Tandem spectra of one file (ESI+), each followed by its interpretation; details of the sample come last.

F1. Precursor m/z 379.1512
++++, over 50%:
379.152 [C18H23N2O7+ (precursor)]
+++, 20 to 50%:
361.141 [C18H21N2O6+ (loss of H2O)] 362.127 [C18H20NO7+ (loss of NH3)]
++, 5 to 20%:
70.066 [C4H8N+] 84.045 [C4H6NO+] 86.097 [C5H12N+] 111.045 [C6H7O2+] 120.082 [C8H10N+] 122.061 [C7H8NO+] 124.077 [C7H10NO+] 126.056 [C6H8NO2+] 136.077 [C8H10NO+] 138.056 [C7H8NO2+] 152.072 [C8H10NO2+] 273.124 [C15H17N2O3+] 302.104 [C16H16NO5+ (loss of C2H7NO2)] 315.096 315.135 [C17H19N2O4+ (loss of CH2O2 + H2O)] 316.122 317.113 319.130 [C16H19N2O5+ (loss of C2H4O2)] 333.105 333.145 334.135 343.093 343.131 [C18H19N2O5+ (loss of 2 H2O)] 344.118 361.097
Result: Tentative composition C18H23N2O7+. Observed at 189 s.

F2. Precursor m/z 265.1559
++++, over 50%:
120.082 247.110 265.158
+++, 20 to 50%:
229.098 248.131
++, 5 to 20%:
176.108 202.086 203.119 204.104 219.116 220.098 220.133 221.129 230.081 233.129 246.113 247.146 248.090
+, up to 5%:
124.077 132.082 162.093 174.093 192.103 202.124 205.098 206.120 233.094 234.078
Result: Losses from the precursor: H2O to 247.146, C2H7N to 220.098. Small ions: 124.077 C7H10NO+, 120.082 C8H10N+. No formula scored well. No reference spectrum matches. Observed at 197 s.

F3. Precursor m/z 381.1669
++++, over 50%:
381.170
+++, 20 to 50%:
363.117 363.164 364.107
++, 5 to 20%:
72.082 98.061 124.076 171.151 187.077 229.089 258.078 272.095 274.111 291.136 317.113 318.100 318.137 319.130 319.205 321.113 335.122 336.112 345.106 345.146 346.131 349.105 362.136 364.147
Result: Tentative composition C18H25N2O7+. A better scan would help confirm this. Observed at 200 s.

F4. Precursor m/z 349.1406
++++, over 50%:
349.142 [C17H21N2O6+ (precursor)]
+++, 20 to 50%:
331.129 [C17H19N2O5+ (loss of H2O)]
++, 5 to 20%:
72.082 [C4H10N+] 124.076 [C7H10NO+] 136.076 [C8H10NO+] 175.087 [C10H11N2O+] 273.124 287.139 289.118 303.134 304.123 305.151 [C16H21N2O4+ (loss of CO2)] 317.116 [C16H17N2O5+ (loss of CH4O)] 331.092 331.167 332.119 332.158
+, up to 5%:
70.066 [C4H8N+] 84.045 [C4H6NO+] 86.098 [C5H12N+] 93.071 [C7H9+] 110.061 [C6H8NO+] 138.056 [C7H8NO2+] 148.076 [C9H10NO+] 288.128 303.094 330.145 332.077
Result: Tentative composition C17H21N2O6+. Observed at 201 s.

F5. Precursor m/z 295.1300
++++, over 50%:
120.082 [C8H10N+ phenylalanine immonium] 166.087 [C9H12NO2+ from *NC(Cc1ccccc1)C(=O)O]
+++, 20 to 50%:
84.045 [C4H6NO+] 150.078 295.131 [C14H19N2O5+ (precursor)]
++, 5 to 20%:
121.085 130.051 [C5H8NO3+ from *C(=O)CCC(N)C(=O)O] 136.076 [C8H10NO+] 186.092 [C12H12NO+] 232.098 [C13H14NO3+ (loss of CH5NO2)] 249.125 [C13H17N2O3+ (loss of CH2O2)] 277.120 [C14H17N2O4+ (loss of H2O)] 277.156 278.104 [C14H16NO5+ (loss of NH3)]
+, up to 5%:
131.049 [C9H7O+] 149.060 167.090 204.103 250.107
Result: Likely Glutamylphenylalanine, NC(CCC(=O)NC(Cc1ccccc1)C(=O)O)C(=O)O (C14H18N2O5, [M+H]+). Observed at 205 s.
Structure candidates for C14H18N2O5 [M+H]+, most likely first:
Glutamylphenylalanine, NC(CCC(=O)NC(Cc1ccccc1)C(=O)O)C(=O)O 77%
not listed 23%

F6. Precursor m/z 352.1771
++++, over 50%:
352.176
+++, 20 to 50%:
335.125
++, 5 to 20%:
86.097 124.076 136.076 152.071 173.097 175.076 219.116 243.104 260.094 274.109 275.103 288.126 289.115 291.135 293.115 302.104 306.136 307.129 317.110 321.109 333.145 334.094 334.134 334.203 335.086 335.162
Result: Tentative composition C18H26NO6+. The call may need more than this one scan. Observed at 210 s.

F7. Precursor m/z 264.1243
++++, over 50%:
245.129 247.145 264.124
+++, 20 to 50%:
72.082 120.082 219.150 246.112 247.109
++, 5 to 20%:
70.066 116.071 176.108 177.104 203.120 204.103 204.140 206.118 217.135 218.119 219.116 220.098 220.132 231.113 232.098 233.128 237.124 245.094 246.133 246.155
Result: Ion C14H18NO4+, likely [M+H]+ of C14H17NO4; structure open. Observed at 210 s.

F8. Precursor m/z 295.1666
++++, over 50%:
120.082 [C8H10N+] 166.087 [C9H12NO2+]
+++, 20 to 50%:
84.045 [C4H6NO+]
++, 5 to 20%:
121.085 130.051 [C5H8NO3+] 131.050 [C9H7O+] 186.092 [C12H12NO+] 232.098 [C13H14NO3+ (loss of C2H9NO)] 278.103 295.168 [C15H23N2O4+ (precursor)]
+, up to 5%:
136.076 [C8H10NO+] 149.060 [C9H9O2+] 167.091 277.119
Result: Ion C15H23N2O4+, likely [M+H]+ of C15H22N2O4; structure open. Observed at 210 s.

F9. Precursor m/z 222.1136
++++, over 50%:
204.103 [C12H14NO2+ (loss of H2O)] 222.113 [C12H16NO3+ (precursor)]
+++, 20 to 50%:
59.050 [C3H7O+] 117.055 [C5H9O3+] 176.107 [C11H14NO+ (loss of CH2O2)]
++, 5 to 20%:
58.066 [C3H8N+] 87.045 [C4H7O2+] 89.061 91.055 [C7H7+] 105.071 [C8H9+] 136.076 [C8H10NO+ (loss of C4H6O2)] 137.047 162.091 175.064 176.071 [C10H10NO2+ (loss of C2H6O)] 190.087 [C11H12NO2+ (loss of CH4O)] 203.119 204.070 204.138 205.108
+, up to 5%:
85.066 [C5H9O+] 101.061 [C5H9O2+] 130.087 [C6H12NO2+ (loss of C6H4O)] 163.076 [C10H11O2+ (loss of C2H5NO)] 177.092 [C11H13O2+ (loss of CH3NO)] 189.104 194.119 [C11H16NO2+ (loss of CO)] 205.135
Result: Ion C12H16NO3+, likely [M+H]+ of C12H15NO3; structure open. Observed at 216 s.

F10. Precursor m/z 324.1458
++++, over 50%:
291.099 324.147 [C16H22NO6+ (precursor)]
+++, 20 to 50%:
246.113 [C14H16NO3+ (loss of C2H6O3)] 262.108 [C14H16NO4+ (loss of C2H6O2)] 279.134 305.114 305.151 306.099 306.137 [C16H20NO5+ (loss of H2O)] 307.130
++, 5 to 20%:
110.061 [C6H8NO+] 124.076 [C7H10NO+] 136.076 [C8H10NO+] 138.092 [C8H12NO+] 150.092 [C9H12NO+] 178.087 [C10H12NO2+] 204.103 [C12H14NO2+] 218.119 [C13H16NO2+] 220.098 [C12H14NO3+] 232.098 [C13H14NO3+ (loss of C3H8O3)] 234.113 [C13H16NO3+ (loss of C3H6O3)] 261.124 264.125 [C14H18NO4+ (loss of C2H4O2)] 278.104 [C14H16NO5+ (loss of C2H6O)] 280.119 [C14H18NO5+ (loss of C2H4O)] 292.119 [C15H18NO5+ (loss of CH4O)] 293.116 308.115 [C15H18NO6+ (loss of CH4)]
Result: Ion C16H22NO6+, likely [M+H]+ of C16H21NO6; structure open. A better scan would help confirm this. Observed at 217 s.

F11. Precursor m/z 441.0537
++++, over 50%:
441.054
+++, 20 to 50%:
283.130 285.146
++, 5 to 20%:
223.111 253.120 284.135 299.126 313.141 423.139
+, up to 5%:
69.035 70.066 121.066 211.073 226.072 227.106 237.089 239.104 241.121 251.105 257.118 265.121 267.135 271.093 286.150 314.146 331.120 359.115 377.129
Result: Small ions: 121.066 C8H9O+, 70.066 C4H8N+. No formula scored well. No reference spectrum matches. Observed at 217 s.

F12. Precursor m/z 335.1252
++++, over 50%:
335.124 [C16H19N2O6+ (precursor)]
+++, 20 to 50%:
317.114 [C16H17N2O5+ (loss of H2O)] 317.151
++, 5 to 20%:
70.066 [C4H8N+] 83.050 [C5H7O+] 85.030 [C4H5O2+] 86.097 [C5H12N+] 93.071 [C7H9+] 95.050 [C6H7O+] 120.082 [C8H10N+] 136.076 [C8H10NO+] 173.097 [C12H13O+] 187.077 [C12H11O2+] 200.108 [C13H14NO+] 205.098 [C11H13N2O2+] 243.103 [C15H15O3+ (loss of CH4N2O3)] 244.099 [C14H14NO3+ (loss of C2H5NO3)] 271.100 272.093 [C15H14NO4+ (loss of CH5NO2)] 273.122 275.101 289.116 290.104 [C15H16NO5+ (loss of CH3NO)] 290.141 291.136 [C15H19N2O4+ (loss of CO2)] 303.134 318.101 318.136
Result: Tentative composition C16H19N2O6+. Observed at 219 s.

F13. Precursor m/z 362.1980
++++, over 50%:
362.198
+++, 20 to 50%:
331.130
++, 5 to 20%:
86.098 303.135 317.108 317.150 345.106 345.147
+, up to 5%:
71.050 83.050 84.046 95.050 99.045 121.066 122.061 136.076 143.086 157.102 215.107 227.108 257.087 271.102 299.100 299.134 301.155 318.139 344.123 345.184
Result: Tentative composition C20H28NO5+. Observed at 223 s.

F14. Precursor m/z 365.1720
++++, over 50%:
365.175 [C18H25N2O6+ (precursor)]
+++, 20 to 50%:
347.125
++, 5 to 20%:
70.066 [C4H8N+] 109.066 [C7H9O+] 110.061 [C6H8NO+] 111.045 [C6H7O2+] 120.082 [C8H10N+] 124.077 [C7H10NO+] 136.077 [C8H10NO+] 138.056 [C7H8NO2+] 190.087 [C11H12NO2+] 199.113 [C14H15O+] 201.093 [C13H13O2+] 215.108 [C14H15O2+] 301.116 305.114 [C15H17N2O5+ (loss of C3H8O)] 319.129 [C16H19N2O5+ (loss of C2H6O)] 320.115 [C16H18NO6+ (loss of C2H7N)] 320.154 332.133 332.188 333.148 [C17H21N2O5+ (loss of CH4O)] 333.191 346.136 347.161 [C18H23N2O5+ (loss of H2O)] 348.113 348.150 348.189
Result: Tentative composition C18H25N2O6+. Observed at 224 s.

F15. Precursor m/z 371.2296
++++, over 50%:
89.061 [C4H9O2+ from *CCOCCO]
+++, 20 to 50%:
133.087
++, 5 to 20%:
87.045 [C4H7O2+] 177.113 [C8H17O4+ from *CCOCCOCCOCCO] 371.228 [C16H35O9+ (precursor)]
+, up to 5%:
84.046
Result: Likely Octaethylene glycol, OCCOCCOCCOCCOCCOCCOCCOCCO (C16H34O9, [M+H]+). Likely class: Organooxygen compounds. Observed at 224 s.
Structure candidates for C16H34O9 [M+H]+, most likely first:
Octaethylene glycol, OCCOCCOCCOCCOCCOCCOCCOCCO 89%
not listed 11%

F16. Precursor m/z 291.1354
++++, over 50%:
291.136 [C15H19N2O4+ (precursor)]
++, 5 to 20%:
84.082 [C5H10N+] 98.061 [C5H8NO+] 124.077 [C7H10NO+] 132.085 245.132 246.113 259.110 [C14H15N2O3+ (loss of CH4O)] 273.124 [C15H17N2O3+ (loss of H2O)] 274.109 [C15H16NO4+ (loss of NH3)]
+, up to 5%:
99.045 [C5H7O2+] 101.061 [C5H9O2+] 126.056 [C6H8NO2+] 136.077 [C8H10NO+] 138.056 [C7H8NO2+] 145.102 [C11H13+] 161.097 [C11H13O+] 173.097 [C12H13O+] 174.092 [C11H12NO+] 202.123 218.120 [C13H16NO2+ (loss of C2H3NO2)] 228.104 [C14H14NO2+ (loss of CH5NO2)] 230.119 [C14H16NO2+ (loss of CH3NO2)] 231.115 [C13H15N2O2+ (loss of C2H4O2)] 247.109 [C13H15N2O3+ (loss of C2H4O)] 273.087 273.161 274.146
Result: Ion formula C15H19N2O4+; adduct and structure open. Observed at 226 s.

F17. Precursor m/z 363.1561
++++, over 50%:
363.158 [C18H23N2O6+ (precursor)]
+++, 20 to 50%:
331.130 [C17H19N2O5+ (loss of CH4O)] 332.187
++, 5 to 20%:
70.066 [C4H8N+] 86.098 [C5H12N+] 124.077 [C7H10NO+] 124.113 [C8H14N+] 131.086 [C10H11+] 163.077 [C10H11O2+] 201.092 [C13H13O2+] 227.109 [C15H15O2+] 232.100 243.105 285.124 [C16H17N2O3+ (loss of C2H6O3)] 303.136 [C16H19N2O4+ (loss of C2H4O2)] 317.149 318.138 345.108 345.146 [C18H21N2O5+ (loss of H2O)] 346.134
+, up to 5%:
69.035 [C4H5O+] 83.050 [C5H7O+] 119.087 [C9H11+] 136.077 [C8H10NO+] 159.082 [C11H11O+] 187.077 [C12H11O2+] 319.129 [C16H19N2O5+ (loss of C2H4O)] 347.126 [C17H19N2O6+ (loss of CH4)]
Result: Tentative composition C18H23N2O6+. A better scan would help confirm this. Observed at 227 s.

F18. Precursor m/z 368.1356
++++, over 50%:
304.121 [C16H18NO5+ (loss of CH2O2 + H2O)] 322.129 332.115 [C17H18NO6+ (loss of 2 H2O)] 349.142 350.127 [C17H20NO7+ (loss of H2O)] 351.116 368.136 [C17H22NO8+ (precursor)]
+++, 20 to 50%:
69.035 [C4H5O+] 83.050 [C5H7O+] 124.077 [C7H10NO+] 135.082 136.077 [C8H10NO+] 159.081 [C11H11O+] 164.072 [C9H10NO2+] 173.097 [C12H13O+] 187.076 [C12H11O2+] 187.113 [C13H15O+] 215.108 [C14H15O2+] 232.098 [C13H14NO3+] 259.099 [C15H15O4+] 262.110 [C14H16NO4+] 305.107 307.130 308.115 [C15H18NO6+ (loss of C2H4O2)] 323.121 333.103 350.162 351.155
Result: Tentative composition C17H22NO8+. Observed at 227 s.

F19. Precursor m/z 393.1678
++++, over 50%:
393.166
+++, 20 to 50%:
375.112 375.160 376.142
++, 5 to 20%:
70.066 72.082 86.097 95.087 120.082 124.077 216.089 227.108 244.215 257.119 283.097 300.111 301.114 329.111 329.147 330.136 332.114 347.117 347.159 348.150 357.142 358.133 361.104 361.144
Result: Likely metal adduct ion. Observed at 230 s.

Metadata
Source given for the study: environmental samples
Sample: method: laboratory 12; material: algae extract 45% in marine DOM; extract: PPL solid-phase extraction
Dataset: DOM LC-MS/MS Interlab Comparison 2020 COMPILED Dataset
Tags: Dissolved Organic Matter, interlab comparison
